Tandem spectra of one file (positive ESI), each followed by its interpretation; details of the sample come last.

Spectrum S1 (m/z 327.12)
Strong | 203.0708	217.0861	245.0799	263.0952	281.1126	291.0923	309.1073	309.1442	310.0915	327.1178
No formula scored well. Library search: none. Observed at 2.0 min.

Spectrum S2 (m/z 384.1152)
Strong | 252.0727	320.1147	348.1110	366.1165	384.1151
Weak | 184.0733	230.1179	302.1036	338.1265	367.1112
No formula scored well. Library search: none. Observed at 2.1 min.

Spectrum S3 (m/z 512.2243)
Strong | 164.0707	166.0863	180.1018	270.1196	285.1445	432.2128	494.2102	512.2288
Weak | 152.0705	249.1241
Low-mass fragments fit 152.0705 C8H10NO2+. No formula scored well. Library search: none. Observed at 2.3 min.

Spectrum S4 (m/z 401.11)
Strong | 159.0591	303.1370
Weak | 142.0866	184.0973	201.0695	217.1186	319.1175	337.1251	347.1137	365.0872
Low-mass fragments fit 142.0866 C7H12NO2+. No formula scored well. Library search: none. Observed at 2.7 min.

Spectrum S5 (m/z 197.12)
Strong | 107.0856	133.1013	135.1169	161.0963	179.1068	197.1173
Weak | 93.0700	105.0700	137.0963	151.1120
No formula scored well. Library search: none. Observed at 4.5 min.

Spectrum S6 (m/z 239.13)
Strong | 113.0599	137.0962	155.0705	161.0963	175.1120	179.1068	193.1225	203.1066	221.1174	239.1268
Low-mass fragments fit 155.0705 C8H11O3+. No formula scored well. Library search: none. Observed at 5.2 min.

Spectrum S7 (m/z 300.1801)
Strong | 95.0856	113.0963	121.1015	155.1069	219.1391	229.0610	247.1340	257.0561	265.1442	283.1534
Low-mass fragments fit 155.1069 C9H15O2+, 121.1015 C9H13+, 113.0963 C7H13O+, 95.0856 C7H11+. No formula scored well. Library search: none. Observed at 5.8 min.

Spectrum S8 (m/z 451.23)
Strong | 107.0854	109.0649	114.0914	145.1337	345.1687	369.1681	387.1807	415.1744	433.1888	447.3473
Low-mass fragments fit 145.1337 C7H17N2O+, 114.0914 C6H12NO+, 109.0649 C7H9O+, 107.0854 C8H11+. No formula scored well. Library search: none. Observed at 6.2 min.

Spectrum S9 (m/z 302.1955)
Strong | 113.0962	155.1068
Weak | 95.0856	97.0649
Low-mass fragments fit 155.1068 C9H15O2+, 113.0962 C7H13O+, 97.0649 C6H9O+, 95.0856 C7H11+. No formula scored well. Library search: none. Observed at 6.3 min.

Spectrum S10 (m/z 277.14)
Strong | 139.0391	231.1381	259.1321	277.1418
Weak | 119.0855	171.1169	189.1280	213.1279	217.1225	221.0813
Low-mass fragments fit 139.0391 C7H7O3+, 119.0855 C9H11+. No formula scored well. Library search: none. Observed at 6.5 min.

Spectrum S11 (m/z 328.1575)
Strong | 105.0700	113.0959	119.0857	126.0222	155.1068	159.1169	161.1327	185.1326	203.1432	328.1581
Low-mass fragments fit 161.1327 C12H17+, 159.1169 C12H15+, 155.1068 C9H15O2+, 119.0857 C9H11+, 113.0959 C7H13O+, 105.0700 C8H9+. No formula scored well. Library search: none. Observed at 7.7 min.

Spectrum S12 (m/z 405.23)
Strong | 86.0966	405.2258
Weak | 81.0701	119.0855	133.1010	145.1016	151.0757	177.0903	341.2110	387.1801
Low-mass fragments fit 151.0757 C9H11O2+, 119.0855 C9H11+, 86.0966 C5H12N+, 81.0701 C6H9+. Possible markers: 86.0966 (leucine or isoleucine immonium). No formula scored well. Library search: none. Observed at 8.0 min.

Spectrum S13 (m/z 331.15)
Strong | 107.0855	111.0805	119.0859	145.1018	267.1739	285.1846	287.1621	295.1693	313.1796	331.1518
Low-mass fragments fit 119.0859 C9H11+, 111.0805 C7H11O+, 107.0855 C8H11+. No formula scored well. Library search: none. Observed at 8.0 min.

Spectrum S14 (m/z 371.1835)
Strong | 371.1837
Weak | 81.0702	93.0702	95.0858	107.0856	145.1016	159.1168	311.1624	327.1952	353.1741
Low-mass fragments fit 159.1168 C12H15+, 107.0856 C8H11+, 95.0858 C7H11+, 93.0702 C7H9+, 81.0702 C6H9+. No formula scored well. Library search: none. Observed at 8.3 min.

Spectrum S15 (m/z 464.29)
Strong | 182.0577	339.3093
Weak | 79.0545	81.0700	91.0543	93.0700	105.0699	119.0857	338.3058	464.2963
Low-mass fragments fit 119.0857 C9H11+, 105.0699 C8H9+, 93.0700 C7H9+, 91.0543 C7H7+, 81.0700 C6H9+, 79.0545 C6H7+. No formula scored well. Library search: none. Observed at 9.8 min.

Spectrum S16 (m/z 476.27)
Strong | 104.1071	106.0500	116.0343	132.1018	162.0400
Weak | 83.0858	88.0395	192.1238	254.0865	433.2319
Low-mass fragments fit 132.1018 C6H14NO2+, 116.0343 C4H6NO3+, 106.0500 C3H8NO3+, 104.1071 C5H14NO+, 88.0395 C3H6NO2+, 83.0858 C6H11+. Possible markers: 104.1071 (choline). No formula scored well. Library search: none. Observed at 10.2 min.

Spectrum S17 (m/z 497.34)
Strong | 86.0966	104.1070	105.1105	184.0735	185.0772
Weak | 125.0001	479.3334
Low-mass fragments fit 104.1070 C5H14NO+, 86.0966 C5H12N+. Possible markers: 104.1070 (choline). No formula scored well. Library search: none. Observed at 10.3 min.

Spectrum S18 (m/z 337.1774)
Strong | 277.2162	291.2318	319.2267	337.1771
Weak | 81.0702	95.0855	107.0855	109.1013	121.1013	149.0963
Low-mass fragments fit 149.0963 C10H13O+, 121.1013 C9H13+, 109.1013 C8H13+, 107.0855 C8H11+, 95.0855 C7H11+, 81.0702 C6H9+. No formula scored well. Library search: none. Observed at 10.6 min.

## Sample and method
Source given for the study: environmental samples
MS platform: Q Exactive
Preparation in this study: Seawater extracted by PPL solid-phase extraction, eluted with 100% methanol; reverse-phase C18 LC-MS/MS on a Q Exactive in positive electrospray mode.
Sample: method: C18 reverse phase, positive ESI, Q Exactive; material: seawater dissolved organic matter; extract: PPL solid-phase extraction, methanol elution; latitude and longitude as deposited: 34.85 N, 121.42 W
Dataset: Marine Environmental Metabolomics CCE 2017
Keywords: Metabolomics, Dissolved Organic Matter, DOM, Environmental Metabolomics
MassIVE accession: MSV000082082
